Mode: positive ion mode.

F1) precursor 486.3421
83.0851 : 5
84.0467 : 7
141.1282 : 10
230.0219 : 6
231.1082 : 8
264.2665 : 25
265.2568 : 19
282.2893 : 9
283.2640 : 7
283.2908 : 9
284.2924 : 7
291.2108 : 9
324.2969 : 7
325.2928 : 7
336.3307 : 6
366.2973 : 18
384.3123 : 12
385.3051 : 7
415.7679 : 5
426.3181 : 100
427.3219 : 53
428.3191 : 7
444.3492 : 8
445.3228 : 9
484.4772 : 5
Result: C26H48NO7+; most likely C26H47NO7 as [M+H]+. No structure assigned. Likely class: Carboxylic acids and derivatives. Confidence 0.81. Elutes at 7.5 min.
Ranked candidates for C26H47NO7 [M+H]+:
- [(2S,3S,4R)-2-acetamido-3,4-diacetyloxyoctadecyl] acetate, CCCCCCCCCCCCCCC(OC(C)=O)C(OC(C)=O)C(COC(C)=O)NC(C)=O, p=38%
- something else, p=62%
Annotated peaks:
- 426.3181 C24H44NO5+ (C2H4O2 lost)
- 384.3123 C22H42NO4+
- 366.2973 C22H40NO3+
- 283.2640 C18H35O2+
- 264.2665 C18H34N+
- 83.0851 C6H11+

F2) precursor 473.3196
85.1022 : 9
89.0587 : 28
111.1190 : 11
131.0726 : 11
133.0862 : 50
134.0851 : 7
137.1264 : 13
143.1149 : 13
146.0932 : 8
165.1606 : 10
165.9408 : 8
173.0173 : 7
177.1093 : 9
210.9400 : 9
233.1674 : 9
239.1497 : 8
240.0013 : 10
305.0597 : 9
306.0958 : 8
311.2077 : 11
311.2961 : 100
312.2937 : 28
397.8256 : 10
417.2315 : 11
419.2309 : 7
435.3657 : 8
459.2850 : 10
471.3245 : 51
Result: By mass alone: 133.0862 C6H13O3+, 89.0587 C4H9O2+. Formula: undetermined. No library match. Elutes at 7.9 min.

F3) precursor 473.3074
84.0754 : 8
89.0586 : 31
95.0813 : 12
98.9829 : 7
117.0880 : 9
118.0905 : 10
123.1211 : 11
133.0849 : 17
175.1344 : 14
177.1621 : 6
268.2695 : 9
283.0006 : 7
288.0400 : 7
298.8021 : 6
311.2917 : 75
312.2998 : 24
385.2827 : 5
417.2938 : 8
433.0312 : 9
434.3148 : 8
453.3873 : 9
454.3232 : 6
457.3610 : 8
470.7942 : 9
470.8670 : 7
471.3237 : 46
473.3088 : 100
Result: Ion formula probably C25H45O8+. A better scan would help confirm this. Elutes at 7.9 min.

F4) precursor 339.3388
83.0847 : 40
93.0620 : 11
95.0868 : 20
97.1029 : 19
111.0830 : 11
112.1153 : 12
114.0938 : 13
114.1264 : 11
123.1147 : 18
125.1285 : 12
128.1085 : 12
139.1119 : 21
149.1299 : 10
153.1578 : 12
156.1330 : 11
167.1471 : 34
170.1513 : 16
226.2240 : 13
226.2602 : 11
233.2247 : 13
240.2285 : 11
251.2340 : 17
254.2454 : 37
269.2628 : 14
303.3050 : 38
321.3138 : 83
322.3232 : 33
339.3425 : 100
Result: By mass alone: 139.1119 C9H15O+, 83.0847 C6H11+. Formula: undetermined. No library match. Elutes at 8.4 min.

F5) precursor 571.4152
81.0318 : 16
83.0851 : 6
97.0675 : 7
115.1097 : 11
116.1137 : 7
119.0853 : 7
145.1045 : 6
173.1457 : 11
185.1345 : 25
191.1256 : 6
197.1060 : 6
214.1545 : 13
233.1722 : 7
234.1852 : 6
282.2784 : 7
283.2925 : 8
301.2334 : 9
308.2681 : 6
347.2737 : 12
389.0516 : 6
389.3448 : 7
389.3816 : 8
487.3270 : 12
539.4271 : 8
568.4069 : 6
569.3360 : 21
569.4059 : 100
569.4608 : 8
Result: By mass alone: 119.0853 C9H11+, 83.0851 C6H11+. Formula: undetermined. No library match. Elutes at 8.5 min.

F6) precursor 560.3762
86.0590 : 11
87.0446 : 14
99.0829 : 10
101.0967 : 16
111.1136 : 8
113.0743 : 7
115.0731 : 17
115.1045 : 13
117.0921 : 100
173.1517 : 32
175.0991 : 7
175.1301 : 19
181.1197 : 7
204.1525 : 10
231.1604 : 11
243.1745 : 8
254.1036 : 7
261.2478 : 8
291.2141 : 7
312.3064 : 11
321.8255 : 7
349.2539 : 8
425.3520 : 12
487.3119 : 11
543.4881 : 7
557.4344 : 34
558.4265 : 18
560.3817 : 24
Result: By mass alone: 101.0967 C6H13O+, 87.0446 C4H7O2+, 86.0590 C4H8NO+. Formula: undetermined. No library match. Elutes at 8.5 min.

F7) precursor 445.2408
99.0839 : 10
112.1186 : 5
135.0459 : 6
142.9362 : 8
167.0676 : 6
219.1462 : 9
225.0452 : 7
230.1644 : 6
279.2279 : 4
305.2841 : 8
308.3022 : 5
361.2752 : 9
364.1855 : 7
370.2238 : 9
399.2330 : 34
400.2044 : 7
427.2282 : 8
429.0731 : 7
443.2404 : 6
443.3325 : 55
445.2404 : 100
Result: Neutral losses: H2O to 427.2282, CH2O2 to 399.2330. Formula: undetermined. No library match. Elutes at 8.8 min.

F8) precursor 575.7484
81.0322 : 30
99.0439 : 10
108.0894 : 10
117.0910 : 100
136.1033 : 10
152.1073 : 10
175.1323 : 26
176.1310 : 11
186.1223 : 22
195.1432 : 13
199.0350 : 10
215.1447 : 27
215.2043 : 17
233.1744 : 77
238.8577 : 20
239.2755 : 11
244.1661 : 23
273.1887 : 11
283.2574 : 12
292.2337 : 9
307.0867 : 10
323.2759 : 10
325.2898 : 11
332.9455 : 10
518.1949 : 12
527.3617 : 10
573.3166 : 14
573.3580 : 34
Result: By mass alone: 152.1073 C9H14NO+, 117.0910 C6H13O2+. Formula: undetermined. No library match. Elutes at 9.0 min.

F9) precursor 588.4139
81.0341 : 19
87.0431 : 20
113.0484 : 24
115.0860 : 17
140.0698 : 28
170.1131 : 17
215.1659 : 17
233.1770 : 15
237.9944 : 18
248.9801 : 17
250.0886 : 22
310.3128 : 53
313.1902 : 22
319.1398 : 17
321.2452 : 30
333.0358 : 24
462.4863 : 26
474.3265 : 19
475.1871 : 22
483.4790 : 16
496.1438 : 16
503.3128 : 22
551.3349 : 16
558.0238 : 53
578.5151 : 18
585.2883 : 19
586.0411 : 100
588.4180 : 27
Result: By mass alone: 115.0860 C5H11N2O+, 87.0431 C4H7O2+, 81.0341 C5H5O+. Formula: undetermined. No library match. Elutes at 9.1 min.

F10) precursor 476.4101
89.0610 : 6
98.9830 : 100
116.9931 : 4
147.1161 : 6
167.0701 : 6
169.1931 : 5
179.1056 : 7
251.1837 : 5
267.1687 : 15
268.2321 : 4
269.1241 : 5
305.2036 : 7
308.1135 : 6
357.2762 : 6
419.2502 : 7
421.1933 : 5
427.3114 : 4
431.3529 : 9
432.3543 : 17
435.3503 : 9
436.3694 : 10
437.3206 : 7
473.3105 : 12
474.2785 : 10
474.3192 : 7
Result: Ion formula probably C30H54NO3+. Much of the strong signal is not assigned to this ion. Elutes at 9.2 min.

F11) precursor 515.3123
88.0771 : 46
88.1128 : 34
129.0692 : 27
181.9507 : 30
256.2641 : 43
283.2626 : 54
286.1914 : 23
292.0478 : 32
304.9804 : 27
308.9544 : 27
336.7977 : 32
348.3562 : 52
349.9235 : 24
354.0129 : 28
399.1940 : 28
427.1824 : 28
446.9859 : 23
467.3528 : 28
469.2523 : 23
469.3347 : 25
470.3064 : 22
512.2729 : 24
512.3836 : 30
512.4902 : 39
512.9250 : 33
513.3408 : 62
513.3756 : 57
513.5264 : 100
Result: By mass alone: 129.0692 C10H9+, 88.1128 C5H14N+. Formula: undetermined. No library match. Elutes at 10.1 min.

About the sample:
Source: Homo sapiens
Mass spectrometer: maXis impact HD
Extract: 90% ethanol-water
Method: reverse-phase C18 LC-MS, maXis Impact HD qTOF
Material: stool (fecal swab)
Title: American Gut Phase 1 - Metabolomics
Repository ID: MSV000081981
